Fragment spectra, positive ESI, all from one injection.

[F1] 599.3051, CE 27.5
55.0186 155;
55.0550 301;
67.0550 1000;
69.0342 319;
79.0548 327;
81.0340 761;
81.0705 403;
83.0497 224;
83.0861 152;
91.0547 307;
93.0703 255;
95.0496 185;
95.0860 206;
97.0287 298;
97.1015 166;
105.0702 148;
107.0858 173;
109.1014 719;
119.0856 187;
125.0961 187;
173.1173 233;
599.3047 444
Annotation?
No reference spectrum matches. No formula scored well. Low-mass fragments fit 173.1173 C9H17O3+, 125.0961 C8H13O+, 119.0856 C9H11+, 109.1014 C8H13+, 107.0858 C8H11+, 105.0702 C8H9+, 97.1015 C7H13+, 97.0287 C5H5O2+, 95.0860 C7H11+, 95.0496 C6H7O+, 93.0703 C7H9+, 91.0547 C7H7+, 83.0861 C6H11+, 83.0497 C5H7O+, 81.0705 C6H9+, 81.0340 C5H5O+, 79.0548 C6H7+. Commonly read as 91.0547 (benzyl or tropylium), though other structures fit.

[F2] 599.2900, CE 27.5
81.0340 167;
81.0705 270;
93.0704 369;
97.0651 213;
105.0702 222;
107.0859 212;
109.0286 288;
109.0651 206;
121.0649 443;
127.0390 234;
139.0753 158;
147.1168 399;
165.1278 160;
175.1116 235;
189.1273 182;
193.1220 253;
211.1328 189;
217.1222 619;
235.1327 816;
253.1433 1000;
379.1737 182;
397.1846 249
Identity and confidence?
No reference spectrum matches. Ranked ion formulas (unconfirmed): C26H47O15+, score 0.84. Top candidate: [M+H]+ of C26H46O15. Under C26H47O15+: fragments: 253.1433 C14H21O4+, 235.1327 C14H19O3+, 217.1222 C14H17O2+, 211.1328 C12H19O3+, 193.1220 C12H17O2+, 189.1273 C13H17O+, 175.1116 C12H15O+, 165.1278 C11H17O+, 147.1168 C11H15+, 139.0753 C8H11O2+, 127.0390 C6H7O3+, 121.0649 C8H9O+, 109.0651 C7H9O+, 109.0286 C6H5O2+, 107.0859 C8H11+, 105.0702 C8H9+, 97.0651 C6H9O+, 93.0704 C7H9+, 81.0705 C6H9+, 81.0340 C5H5O+.

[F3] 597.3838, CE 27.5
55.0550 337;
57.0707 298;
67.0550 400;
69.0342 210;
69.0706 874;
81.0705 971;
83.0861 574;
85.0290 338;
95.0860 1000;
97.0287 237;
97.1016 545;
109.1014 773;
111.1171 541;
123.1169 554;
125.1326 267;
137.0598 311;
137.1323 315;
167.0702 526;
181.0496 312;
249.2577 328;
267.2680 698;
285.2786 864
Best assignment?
Best ion formula, uncertain: C29H57O12+.
Peak formulas, by exact mass: 55.0550 = C4H7+ | 57.0707 = C4H9+ | 67.0550 = C5H7+ | 69.0342 = C4H5O+ | 69.0706 = C5H9+ | 81.0705 = C6H9+ | 83.0861 = C6H11+ | 85.0290 = C4H5O2+ | 95.0860 = C7H11+ | 97.0287 = C5H5O2+ | 97.1016 = C7H13+ | 109.1014 = C8H13+ | 111.1171 = C8H15+ | 123.1169 = C9H15+ | 125.1326 = C9H17+ | 137.0598 = C8H9O2+ | 137.1323 = C10H17+ | 167.0702 = C9H11O3+ | 181.0496 = C9H9O4+ | 249.2577 = C18H33+ | 267.2680 = C18H35O+ | 285.2786 = C18H37O2+

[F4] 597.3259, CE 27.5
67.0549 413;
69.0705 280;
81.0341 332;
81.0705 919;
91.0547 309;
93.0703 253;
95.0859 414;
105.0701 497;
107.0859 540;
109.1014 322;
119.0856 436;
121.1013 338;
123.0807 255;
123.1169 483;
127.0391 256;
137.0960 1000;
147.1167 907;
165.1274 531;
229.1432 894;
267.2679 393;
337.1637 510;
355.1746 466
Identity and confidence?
Best ion formula, uncertain: C31H49O11+.
Peak formulas, by exact mass: 67.0549 = C5H7+ | 69.0705 = C5H9+ | 81.0341 = C5H5O+ | 81.0705 = C6H9+ | 91.0547 = C7H7+ | 93.0703 = C7H9+ | 95.0859 = C7H11+ | 105.0701 = C8H9+ | 107.0859 = C8H11+ | 109.1014 = C8H13+ | 119.0856 = C9H11+ | 121.1013 = C9H13+ | 123.0807 = C8H11O+ | 123.1169 = C9H15+ | 127.0391 = C6H7O3+ | 137.0960 = C9H13O+ | 147.1167 = C11H15+ | 165.1274 = C11H17O+ | 229.1432 = C12H21O4+ | 267.2679 = C18H35O+ | 355.1746 = C18H27O7+

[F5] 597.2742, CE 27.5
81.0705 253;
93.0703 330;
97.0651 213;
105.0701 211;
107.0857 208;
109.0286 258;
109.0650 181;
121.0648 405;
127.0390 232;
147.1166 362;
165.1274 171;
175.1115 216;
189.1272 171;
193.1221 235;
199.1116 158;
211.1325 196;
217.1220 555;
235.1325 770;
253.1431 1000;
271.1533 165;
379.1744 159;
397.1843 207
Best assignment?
Likely formula C26H44O15 ([M+H]+, ion C26H45O15+).
Peak formulas, by exact mass: 81.0705 = C6H9+ | 93.0703 = C7H9+ | 97.0651 = C6H9O+ | 105.0701 = C8H9+ | 107.0857 = C8H11+ | 109.0286 = C6H5O2+ | 109.0650 = C7H9O+ | 121.0648 = C8H9O+ | 127.0390 = C6H7O3+ | 147.1166 = C11H15+ | 165.1274 = C11H17O+ | 175.1115 = C12H15O+ | 189.1272 = C13H17O+ | 193.1221 = C12H17O2+ | 199.1116 = C14H15O+ | 211.1325 = C12H19O3+ | 217.1220 = C14H17O2+ | 235.1325 = C14H19O3+ | 253.1431 = C14H21O4+ | 271.1533 = C14H23O5+

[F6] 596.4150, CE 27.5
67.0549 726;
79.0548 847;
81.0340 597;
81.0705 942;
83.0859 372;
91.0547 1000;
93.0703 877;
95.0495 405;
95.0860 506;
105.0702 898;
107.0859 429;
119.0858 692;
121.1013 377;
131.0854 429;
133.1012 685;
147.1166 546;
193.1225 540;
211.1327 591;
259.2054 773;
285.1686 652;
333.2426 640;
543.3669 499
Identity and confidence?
Best ion formula, uncertain: C33H58NO8+.
Peak formulas, by exact mass: 67.0549 = C5H7+ | 79.0548 = C6H7+ | 81.0340 = C5H5O+ | 81.0705 = C6H9+ | 83.0859 = C6H11+ | 91.0547 = C7H7+ | 93.0703 = C7H9+ | 95.0495 = C6H7O+ | 95.0860 = C7H11+ | 105.0702 = C8H9+ | 107.0859 = C8H11+ | 119.0858 = C9H11+ | 121.1013 = C9H13+ | 131.0854 = C10H11+ | 133.1012 = C10H13+ | 147.1166 = C11H15+ | 193.1225 = C12H17O2+ | 211.1327 = C12H19O3+ | 259.2054 = C18H27O+ | 333.2426 = C21H33O3+ | 543.3669 = C33H51O6+ (loss of 2 H2O + NH3)

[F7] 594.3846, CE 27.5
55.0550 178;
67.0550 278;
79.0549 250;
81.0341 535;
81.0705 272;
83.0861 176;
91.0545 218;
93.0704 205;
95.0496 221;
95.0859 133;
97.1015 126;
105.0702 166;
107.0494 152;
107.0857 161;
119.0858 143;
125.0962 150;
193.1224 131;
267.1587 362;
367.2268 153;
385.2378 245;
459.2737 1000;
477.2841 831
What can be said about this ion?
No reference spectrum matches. No formula scored well. Low-mass fragments fit 125.0962 C8H13O+, 119.0858 C9H11+, 107.0857 C8H11+, 107.0494 C7H7O+, 105.0702 C8H9+, 97.1015 C7H13+, 95.0859 C7H11+, 95.0496 C6H7O+, 93.0704 C7H9+, 91.0545 C7H7+, 83.0861 C6H11+, 81.0705 C6H9+, 81.0341 C5H5O+, 79.0549 C6H7+. Commonly read as 91.0545 (benzyl or tropylium), though other structures fit.

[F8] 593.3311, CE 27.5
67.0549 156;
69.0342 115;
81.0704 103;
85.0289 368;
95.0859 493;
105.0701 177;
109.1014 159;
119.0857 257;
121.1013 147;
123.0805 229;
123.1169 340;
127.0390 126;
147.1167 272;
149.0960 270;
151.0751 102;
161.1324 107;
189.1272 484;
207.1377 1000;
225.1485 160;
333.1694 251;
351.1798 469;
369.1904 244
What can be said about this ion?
Best ion formula, uncertain: C32H49O10+.
Peak formulas, by exact mass: 67.0549 = C5H7+ | 69.0342 = C4H5O+ | 81.0704 = C6H9+ | 85.0289 = C4H5O2+ | 95.0859 = C7H11+ | 105.0701 = C8H9+ | 109.1014 = C8H13+ | 119.0857 = C9H11+ | 121.1013 = C9H13+ | 123.0805 = C8H11O+ | 123.1169 = C9H15+ | 127.0390 = C6H7O3+ | 147.1167 = C11H15+ | 149.0960 = C10H13O+ | 151.0751 = C9H11O2+ | 161.1324 = C12H17+ | 189.1272 = C13H17O+ | 207.1377 = C13H19O2+ | 225.1485 = C13H21O3+ | 333.1694 = C19H25O5+ | 351.1798 = C19H27O6+ | 369.1904 = C19H29O7+

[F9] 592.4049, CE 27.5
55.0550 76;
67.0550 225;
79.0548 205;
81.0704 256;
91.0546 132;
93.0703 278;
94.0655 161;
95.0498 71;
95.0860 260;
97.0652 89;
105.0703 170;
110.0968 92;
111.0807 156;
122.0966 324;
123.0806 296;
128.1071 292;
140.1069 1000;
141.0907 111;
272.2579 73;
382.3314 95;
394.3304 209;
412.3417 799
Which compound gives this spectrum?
Probably HexCer 24:1;O4, C30H57NO10, as [M+H]+.
Peak formulas, by exact mass: 55.0550 = C4H7+ | 67.0550 = C5H7+ | 79.0548 = C6H7+ | 81.0704 = C6H9+ | 91.0546 = C7H7+ | 93.0703 = C7H9+ | 94.0655 = C6H8N+ | 95.0498 = C6H7O+ | 95.0860 = C7H11+ | 97.0652 = C6H9O+ | 105.0703 = C8H9+ | 110.0968 = C7H12N+ | 111.0807 = C7H11O+ | 122.0966 = C8H12N+ | 123.0806 = C8H11O+ | 128.1071 = C7H14NO+ | 140.1069 = C8H14NO+ | 141.0907 = C8H13O2+ | 272.2579 = C16H34NO2+ | 382.3314 = C23H44NO3+ | 412.3417 = C24H46NO4+

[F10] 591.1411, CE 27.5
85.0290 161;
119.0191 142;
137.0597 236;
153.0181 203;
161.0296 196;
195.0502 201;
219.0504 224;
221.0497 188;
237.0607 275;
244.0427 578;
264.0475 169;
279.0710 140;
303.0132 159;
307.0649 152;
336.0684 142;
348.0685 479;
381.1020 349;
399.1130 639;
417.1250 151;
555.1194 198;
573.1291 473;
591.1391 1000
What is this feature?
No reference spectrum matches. No formula scored well. Low-mass fragments fit 85.0290 C4H5O2+.

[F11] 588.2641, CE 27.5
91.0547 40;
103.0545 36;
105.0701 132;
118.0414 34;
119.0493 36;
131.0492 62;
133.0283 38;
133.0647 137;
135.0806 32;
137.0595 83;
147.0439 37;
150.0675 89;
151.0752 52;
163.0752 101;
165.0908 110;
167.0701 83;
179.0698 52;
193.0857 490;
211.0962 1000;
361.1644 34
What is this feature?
[M+NH4]+ of C27H38O13; a weak lead is COc1cc(C(O)C(CO)Oc2c(OC)cc(CCCO)cc2OC)ccc1OC1OC(CO)C(O)C(O)C1O or something close to it.
Peak formulas, by exact mass: 91.0547 = C7H7+ | 105.0701 = C8H9+ | 131.0492 = C9H7O+ | 133.0647 = C9H9O+ | 137.0595 = C8H9O2+ | 151.0752 = C9H11O2+ | 163.0752 = C10H11O2+ | 165.0908 = C10H13O2+ | 167.0701 = C9H11O3+ | 179.0698 = C10H11O3+ | 193.0857 = C11H13O3+ | 211.0962 = C11H15O4+

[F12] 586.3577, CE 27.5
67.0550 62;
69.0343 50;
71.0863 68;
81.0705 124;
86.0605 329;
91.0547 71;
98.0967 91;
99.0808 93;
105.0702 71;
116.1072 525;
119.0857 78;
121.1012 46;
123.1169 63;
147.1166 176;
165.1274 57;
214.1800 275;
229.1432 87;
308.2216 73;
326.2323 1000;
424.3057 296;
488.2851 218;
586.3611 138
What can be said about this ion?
Best ion formula, uncertain: C30H52NO10+.
Peak formulas, by exact mass: 67.0550 = C5H7+ | 69.0343 = C4H5O+ | 71.0863 = C5H11+ | 81.0705 = C6H9+ | 86.0605 = C4H8NO+ | 91.0547 = C7H7+ | 98.0967 = C6H12N+ | 99.0808 = C6H11O+ | 105.0702 = C8H9+ | 116.1072 = C6H14NO+ | 119.0857 = C9H11+ | 121.1012 = C9H13+ | 123.1169 = C9H15+ | 147.1166 = C11H15+ | 165.1274 = C11H17O+ | 214.1800 = C12H24NO2+ | 229.1432 = C12H21O4+ | 308.2216 = C18H30NO3+ | 326.2323 = C18H32NO4+ | 424.3057 = C24H42NO5+ | 488.2851 = C24H42NO9+ (loss of C6H10O) | 586.3611 = C30H52NO10+ precursor

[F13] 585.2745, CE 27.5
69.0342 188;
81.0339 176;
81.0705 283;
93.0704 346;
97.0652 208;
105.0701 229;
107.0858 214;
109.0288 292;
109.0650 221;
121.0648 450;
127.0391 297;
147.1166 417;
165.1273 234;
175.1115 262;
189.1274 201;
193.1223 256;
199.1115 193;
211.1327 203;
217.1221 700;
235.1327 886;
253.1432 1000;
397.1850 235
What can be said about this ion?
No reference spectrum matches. Ranked ion formulas (unconfirmed): C25H45O15+, score 0.88; C38H37N2O4+, score 0.10. Top candidate: [M+H]+ of C25H44O15. Under C25H45O15+: assigned ions: 253.1432 C14H21O4+, 235.1327 C14H19O3+, 217.1221 C14H17O2+, 211.1327 C12H19O3+, 199.1115 C14H15O+, 193.1223 C12H17O2+, 189.1274 C13H17O+, 175.1115 C12H15O+, 165.1273 C11H17O+, 147.1166 C11H15+, 127.0391 C6H7O3+, 121.0648 C8H9O+, 109.0650 C7H9O+, 109.0288 C6H5O2+, 107.0858 C8H11+, 105.0701 C8H9+, 97.0652 C6H9O+, 93.0704 C7H9+, 81.0705 C6H9+, 81.0339 C5H5O+, 69.0342 C4H5O+.

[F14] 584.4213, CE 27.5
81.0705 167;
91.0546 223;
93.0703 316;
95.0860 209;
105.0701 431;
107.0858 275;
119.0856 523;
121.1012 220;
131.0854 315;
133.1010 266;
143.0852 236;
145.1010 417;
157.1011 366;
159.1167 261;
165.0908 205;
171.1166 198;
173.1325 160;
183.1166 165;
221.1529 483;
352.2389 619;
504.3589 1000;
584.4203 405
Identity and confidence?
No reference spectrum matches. No formula scored well. Low-mass fragments fit 173.1325 C13H17+, 171.1166 C13H15+, 159.1167 C12H15+, 157.1011 C12H13+, 145.1010 C11H13+, 143.0852 C11H11+, 133.1010 C10H13+, 131.0854 C10H11+, 121.1012 C9H13+, 119.0856 C9H11+, 107.0858 C8H11+, 105.0701 C8H9+, 95.0860 C7H11+, 93.0703 C7H9+, 91.0546 C7H7+, 81.0705 C6H9+. Commonly read as 91.0546 (benzyl or tropylium), though other structures fit.

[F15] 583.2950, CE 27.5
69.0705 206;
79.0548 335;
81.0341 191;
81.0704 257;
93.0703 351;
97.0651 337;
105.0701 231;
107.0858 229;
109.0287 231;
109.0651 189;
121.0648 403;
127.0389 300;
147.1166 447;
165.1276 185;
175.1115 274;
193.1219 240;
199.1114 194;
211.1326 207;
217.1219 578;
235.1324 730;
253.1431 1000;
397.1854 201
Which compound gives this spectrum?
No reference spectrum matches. Ranked ion formulas (unconfirmed): C26H47O14+, score 0.88. Top candidate: [M+H]+ of C26H46O14. Under C26H47O14+: fragment formulas: 253.1431 C14H21O4+, 235.1324 C14H19O3+, 217.1219 C14H17O2+, 211.1326 C12H19O3+, 199.1114 C14H15O+, 193.1219 C12H17O2+, 175.1115 C12H15O+, 165.1276 C11H17O+, 147.1166 C11H15+, 127.0389 C6H7O3+, 121.0648 C8H9O+, 109.0651 C7H9O+, 109.0287 C6H5O2+, 107.0858 C8H11+, 105.0701 C8H9+, 97.0651 C6H9O+, 93.0703 C7H9+, 81.0704 C6H9+, 81.0341 C5H5O+, 79.0548 C6H7+, 69.0705 C5H9+.

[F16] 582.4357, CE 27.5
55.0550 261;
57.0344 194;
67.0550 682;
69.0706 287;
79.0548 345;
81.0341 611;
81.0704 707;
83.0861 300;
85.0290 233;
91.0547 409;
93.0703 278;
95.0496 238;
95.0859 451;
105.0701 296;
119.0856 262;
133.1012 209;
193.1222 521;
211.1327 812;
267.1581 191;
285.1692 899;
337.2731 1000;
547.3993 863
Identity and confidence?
Best ion formula, uncertain: C33H60NO7+.
Peak formulas, by exact mass: 55.0550 = C4H7+ | 57.0344 = C3H5O+ | 67.0550 = C5H7+ | 69.0706 = C5H9+ | 79.0548 = C6H7+ | 81.0341 = C5H5O+ | 81.0704 = C6H9+ | 83.0861 = C6H11+ | 85.0290 = C4H5O2+ | 91.0547 = C7H7+ | 93.0703 = C7H9+ | 95.0496 = C6H7O+ | 95.0859 = C7H11+ | 105.0701 = C8H9+ | 119.0856 = C9H11+ | 133.1012 = C10H13+ | 193.1222 = C12H17O2+ | 211.1327 = C12H19O3+ | 285.1692 = C15H25O5+ | 337.2731 = C21H37O3+ | 547.3993 = C33H55O6+ (loss of H2O + NH3)

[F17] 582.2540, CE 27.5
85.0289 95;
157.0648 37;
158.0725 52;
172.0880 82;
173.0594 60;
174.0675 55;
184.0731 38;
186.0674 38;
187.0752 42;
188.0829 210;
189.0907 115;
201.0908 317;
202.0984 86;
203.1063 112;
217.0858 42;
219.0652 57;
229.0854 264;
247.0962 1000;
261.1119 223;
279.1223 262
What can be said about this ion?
Best ion formula, uncertain: C28H40NO12+.
Peak formulas, by exact mass: 85.0289 = C4H5O2+ | 173.0594 = C11H9O2+ | 187.0752 = C12H11O2+ | 188.0829 = C12H12O2+• | 189.0907 = C12H13O2+ | 201.0908 = C13H13O2+ | 203.1063 = C13H15O2+ | 217.0858 = C13H13O3+ | 219.0652 = C12H11O4+ | 229.0854 = C14H13O3+ | 247.0962 = C14H15O4+ | 261.1119 = C15H17O4+ | 279.1223 = C15H19O5+
Candidates for C28H36O12 [M+NH4]+, with the chance of each: COc1cc(C2OCC3C(c4cc(CO)c(OC5OC(CO)C(O)C(O)C5O)c(OC)c4)OCC23)cc(C)c1O (0.07) | COc1ccc(C(c2ccc(OC)c(OC)c2)C2COC(=O)C2COC2OC(CO)C(O)C(O)C2O)cc1OC (0.04) | not listed (0.89)

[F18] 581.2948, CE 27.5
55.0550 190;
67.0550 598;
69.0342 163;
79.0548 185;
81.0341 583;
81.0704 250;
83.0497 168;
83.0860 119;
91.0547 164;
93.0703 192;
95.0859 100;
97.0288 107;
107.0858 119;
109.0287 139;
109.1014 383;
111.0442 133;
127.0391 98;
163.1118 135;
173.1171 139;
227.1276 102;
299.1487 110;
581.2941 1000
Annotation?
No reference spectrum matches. No formula scored well. Low-mass fragments fit 173.1171 C9H17O3+, 163.1118 C11H15O+, 127.0391 C6H7O3+, 111.0442 C6H7O2+, 109.1014 C8H13+, 109.0287 C6H5O2+, 107.0858 C8H11+, 97.0288 C5H5O2+, 95.0859 C7H11+, 93.0703 C7H9+, 91.0547 C7H7+, 83.0860 C6H11+, 83.0497 C5H7O+, 81.0704 C6H9+, 81.0341 C5H5O+, 79.0548 C6H7+. Commonly read as 91.0547 (benzyl or tropylium), though other structures fit.

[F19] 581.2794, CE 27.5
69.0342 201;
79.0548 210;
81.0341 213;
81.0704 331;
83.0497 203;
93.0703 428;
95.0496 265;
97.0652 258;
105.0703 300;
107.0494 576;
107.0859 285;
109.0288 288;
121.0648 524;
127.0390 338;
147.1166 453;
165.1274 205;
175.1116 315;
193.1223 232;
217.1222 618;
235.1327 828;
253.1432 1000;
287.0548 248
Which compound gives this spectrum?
Best ion formula, uncertain: C26H45O14+.
Peak formulas, by exact mass: 69.0342 = C4H5O+ | 79.0548 = C6H7+ | 81.0341 = C5H5O+ | 81.0704 = C6H9+ | 83.0497 = C5H7O+ | 93.0703 = C7H9+ | 95.0496 = C6H7O+ | 97.0652 = C6H9O+ | 105.0703 = C8H9+ | 107.0494 = C7H7O+ | 107.0859 = C8H11+ | 109.0288 = C6H5O2+ | 121.0648 = C8H9O+ | 127.0390 = C6H7O3+ | 147.1166 = C11H15+ | 165.1274 = C11H17O+ | 175.1116 = C12H15O+ | 193.1223 = C12H17O2+ | 217.1222 = C14H17O2+ | 235.1327 = C14H19O3+ | 253.1432 = C14H21O4+ | 287.0548 = C15H11O6+

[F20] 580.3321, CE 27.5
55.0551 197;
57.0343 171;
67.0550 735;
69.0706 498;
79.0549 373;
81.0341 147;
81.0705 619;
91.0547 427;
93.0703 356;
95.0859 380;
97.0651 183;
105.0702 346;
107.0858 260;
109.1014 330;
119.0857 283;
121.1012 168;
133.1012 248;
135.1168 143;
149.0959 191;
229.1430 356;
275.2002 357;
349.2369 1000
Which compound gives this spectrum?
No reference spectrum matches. No formula scored well. Low-mass fragments fit 149.0959 C10H13O+, 135.1168 C10H15+, 133.1012 C10H13+, 121.1012 C9H13+, 119.0857 C9H11+, 109.1014 C8H13+, 107.0858 C8H11+, 105.0702 C8H9+, 97.0651 C6H9O+, 95.0859 C7H11+, 93.0703 C7H9+, 91.0547 C7H7+, 81.0705 C6H9+, 81.0341 C5H5O+, 79.0549 C6H7+. Commonly read as 91.0547 (benzyl or tropylium), though other structures fit.

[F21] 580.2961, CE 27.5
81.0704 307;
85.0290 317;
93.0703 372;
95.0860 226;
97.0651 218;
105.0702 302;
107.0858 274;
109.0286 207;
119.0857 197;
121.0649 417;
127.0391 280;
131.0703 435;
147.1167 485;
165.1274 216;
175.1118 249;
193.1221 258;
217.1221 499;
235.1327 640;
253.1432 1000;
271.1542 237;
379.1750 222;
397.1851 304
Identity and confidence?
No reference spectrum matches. Ranked ion formulas (unconfirmed): C26H46NO13+, score 0.88. Top candidate: [M+NH4]+ of C26H42O13. Under C26H46NO13+: fragment formulas: 271.1542 C14H23O5+, 253.1432 C14H21O4+, 235.1327 C14H19O3+, 217.1221 C14H17O2+, 193.1221 C12H17O2+, 175.1118 C12H15O+, 165.1274 C11H17O+, 147.1167 C11H15+, 131.0703 C6H11O3+, 127.0391 C6H7O3+, 121.0649 C8H9O+, 119.0857 C9H11+, 109.0286 C6H5O2+, 107.0858 C8H11+, 105.0702 C8H9+, 97.0651 C6H9O+, 95.0860 C7H11+, 93.0703 C7H9+, 85.0290 C4H5O2+, 81.0704 C6H9+.

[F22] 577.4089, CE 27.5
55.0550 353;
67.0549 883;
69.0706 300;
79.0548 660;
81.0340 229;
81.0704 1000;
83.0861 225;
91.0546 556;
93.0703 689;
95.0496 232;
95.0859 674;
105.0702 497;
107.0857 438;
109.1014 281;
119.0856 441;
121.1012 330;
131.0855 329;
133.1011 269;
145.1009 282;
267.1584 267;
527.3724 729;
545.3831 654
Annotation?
Likely formula C34H56O7 ([M+H]+, ion C34H57O7+).
Peak formulas, by exact mass: 55.0550 = C4H7+ | 67.0549 = C5H7+ | 69.0706 = C5H9+ | 79.0548 = C6H7+ | 81.0340 = C5H5O+ | 81.0704 = C6H9+ | 83.0861 = C6H11+ | 91.0546 = C7H7+ | 93.0703 = C7H9+ | 95.0496 = C6H7O+ | 95.0859 = C7H11+ | 105.0702 = C8H9+ | 107.0857 = C8H11+ | 109.1014 = C8H13+ | 119.0856 = C9H11+ | 121.1012 = C9H13+ | 131.0855 = C10H11+ | 133.1011 = C10H13+ | 145.1009 = C11H13+ | 267.1584 = C15H23O4+ | 527.3724 = C33H51O5+ (loss of CH6O2) | 545.3831 = C33H53O6+ (loss of CH4O)

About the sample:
Organism listed for the study: Quercus aliena var. acutiserrata
Acquired on: Q Exactive
Dataset: Reference metabolome of Quercus aliena var. acutiserrata, several tissues, redundant spectra removed
